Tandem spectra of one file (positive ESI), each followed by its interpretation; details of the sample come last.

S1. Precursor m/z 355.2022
91.0543 100 C7H7+
86.0965 58 C5H12N+
355.1971 29 C21H27N2O3+ (precursor)
84.0823 15
158.0961 13 C11H12N+
308.1414 12 C20H20O3+•
266.9762 11
120.0793 9 C8H10N+
99.0815 9
169.0721 9
98.9190 8
189.0884 8
268.9593 6
247.1393 5
251.9496 5
Identity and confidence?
Best ion formula, uncertain: C21H27N2O3+. This scan alone may not settle the call. Retention time: 309 s.

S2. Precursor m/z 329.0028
98.9848 100 C2H4KO2+
139.0725 11
148.1126 10 C10H14N+
327.3840 9
129.0200 9
174.9960 9
327.0829 9
267.9307 8
269.1482 8
197.0753 6 C9H13N2OS+
295.1107 5
What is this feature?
C10H14KN2O4S2+; most likely C10H14N2O4S2 as [M+K]+. No structure assigned. Likely class: Benzene and substituted derivatives. This scan alone may not settle the call. Retention time: 242 s.

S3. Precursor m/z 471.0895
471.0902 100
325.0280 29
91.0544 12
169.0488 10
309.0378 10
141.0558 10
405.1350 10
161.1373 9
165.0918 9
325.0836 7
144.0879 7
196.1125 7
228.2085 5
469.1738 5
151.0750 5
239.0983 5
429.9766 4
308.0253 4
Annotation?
Best ion formula, uncertain: C21H20NaO11+. Retention time: 153 s.

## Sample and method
Organism: Nepenthes x ventrata
Instrument: Bruker Daltonics maXis series
Study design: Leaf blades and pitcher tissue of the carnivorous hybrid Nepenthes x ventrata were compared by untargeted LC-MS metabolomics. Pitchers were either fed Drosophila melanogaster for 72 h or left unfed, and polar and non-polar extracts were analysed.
Preparation in this study: Tissue powder extracted with MeOH:ammonium acetate buffer (polar) or MTBE:MeOH:water (lipid); UPLC-ESI-qTOF (Bruker maXis), positive mode, data-dependent MS/MS; polar extracts injected concentrated and 1:10 diluted.
Extract: non-polar (MTBE)
Material: leaf blade
Method: diluted 1:10 injection, positive mode
Time: 0 h
Treatment: untreated (no prey)
Data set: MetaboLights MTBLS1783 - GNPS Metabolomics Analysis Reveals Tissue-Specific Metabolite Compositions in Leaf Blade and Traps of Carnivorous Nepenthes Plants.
